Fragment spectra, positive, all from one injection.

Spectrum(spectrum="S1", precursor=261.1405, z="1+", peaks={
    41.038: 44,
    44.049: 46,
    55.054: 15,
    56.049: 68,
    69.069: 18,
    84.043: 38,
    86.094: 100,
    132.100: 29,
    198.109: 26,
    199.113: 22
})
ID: [M+H]+ of C11H20N2O5; probably gamma-Glutamylleucine, CC(C)CC(NC(=O)CCC(N)C(=O)O)C(=O)O or a near isomer. This scan alone may not settle the call. Observed at 5.8 min. Collision energy 20.
Possible structures for C11H20N2O5 [M+H]+ (probability): 0.39 gamma-Glutamylleucine, CC(C)CC(NC(=O)CCC(N)C(=O)O)C(=O)O; 0.04 gamma-Glu-Ile, CCC(C)C(NC(=O)CCC(N)C(=O)O)C(=O)O; 0.03 CC(C)CC(NC(CCC(N)=O)C(=O)O)C(=O)O; 0.54 something else
Assigned peaks: m/z 41.038 C3H5+; m/z 44.049 C2H6N+; m/z 55.054 C4H7+; m/z 56.049 C3H6N+; m/z 69.069 C5H9+ loss of C6H12N2O5; m/z 84.043 C4H6NO+ loss of C7H15NO4; m/z 86.094 C5H12N+ loss of C6H9NO5; m/z 132.100 C6H14NO2+ loss of C5H7NO3; m/z 198.109 C10H16NO3+ loss of CH5NO2

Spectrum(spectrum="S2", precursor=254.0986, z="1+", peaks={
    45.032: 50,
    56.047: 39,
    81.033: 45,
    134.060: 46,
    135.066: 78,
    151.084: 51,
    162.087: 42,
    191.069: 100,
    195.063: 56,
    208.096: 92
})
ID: Ion formula probably C12H16NO5+. This scan alone may not settle the call. Observed at 5.8 min. Collision energy 20.
Assigned peaks: m/z 45.032 C2H5O+; m/z 56.047 C3H6N+ loss of C9H10O5; m/z 81.033 C5H5O+ loss of C7H11NO4; m/z 134.060 C8H8NO+ loss of C4H8O4; m/z 135.066 C5H11O4+ loss of C7H5NO; m/z 191.069 C11H11O3+ loss of CH5NO2; m/z 195.063 C10H11O4+ loss of C2H5NO; m/z 208.096 C11H14NO3+ loss of CH2O2

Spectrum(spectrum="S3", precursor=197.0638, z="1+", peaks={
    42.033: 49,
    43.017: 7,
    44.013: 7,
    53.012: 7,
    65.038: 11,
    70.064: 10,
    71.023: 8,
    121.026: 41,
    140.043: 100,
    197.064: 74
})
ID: Composition C9H10NO4+; not identified further. The selected precursor is its M+1 isotope peak. Observed at 5.8 min. Collision energy 20.

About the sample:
Organism or sample type: Homo sapiens
Mass spectrometer: Bruker TIMS tof MS
Preparation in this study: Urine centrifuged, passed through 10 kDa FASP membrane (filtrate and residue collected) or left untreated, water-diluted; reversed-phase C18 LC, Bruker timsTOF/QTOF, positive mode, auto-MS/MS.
Material: urine
Extract: untreated raw urine
This injection: chromatography: Reversed phase; Bruker Intensity Solo 1.8 C18-2 (2.1 × 100 mm 1.8 μm 90 Å); sample source: Urine; factor: Metabolite peak Area
Study: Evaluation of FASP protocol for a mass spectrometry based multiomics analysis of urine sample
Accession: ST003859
